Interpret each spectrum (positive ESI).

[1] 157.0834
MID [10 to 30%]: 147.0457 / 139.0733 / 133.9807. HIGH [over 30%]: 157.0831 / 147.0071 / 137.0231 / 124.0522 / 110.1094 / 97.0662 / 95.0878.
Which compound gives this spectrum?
Mass differences fit H2O to 139.0733. RT 1.0 min.

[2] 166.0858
LOW [up to 10%]: 162.0135 / 149.0596 [C9H9O2+ loss of NH3] / 143.9964 / 131.0464 / 107.0466 / 103.0528 / 84.9631. MID [10 to 30%]: 121.0830. HIGH [over 30%]: 166.0865 [precursor] / 120.0806 [C8H10N+ loss of CH2O2].
Best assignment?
Ion C9H12NO2+, likely [M+H]+ of C9H11NO2; structure open. This scan alone may not settle the call. Estimated probability 0.84. RT 0.8 min.

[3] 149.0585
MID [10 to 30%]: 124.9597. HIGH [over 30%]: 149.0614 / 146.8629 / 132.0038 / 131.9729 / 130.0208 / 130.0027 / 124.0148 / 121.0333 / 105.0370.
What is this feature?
Tentative composition C9H9O2+. This scan alone may not settle the call. Some main peaks are unassigned, so the spectrum may be mixed. RT 0.9 min.

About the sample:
Organism: Homo sapiens
Acquired on: maXis
Study design: Forensic study of skin chemistry from swabs of volunteers' hands (fingers and palm) and of their personal objects such as phones, keys and wallets. Samples come from many healthy volunteers, analysed by LC-MS/MS.
Run details: clinical group: healthy; method: C18 reverse phase, ESI positive, maXis Impact HD; extract: ethanol-water (1:1); material: skin swab, thumb
Data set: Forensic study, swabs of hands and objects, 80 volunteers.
Tags: Forensic, Objects, Human habitat, Hands, Skin, Swab
Repository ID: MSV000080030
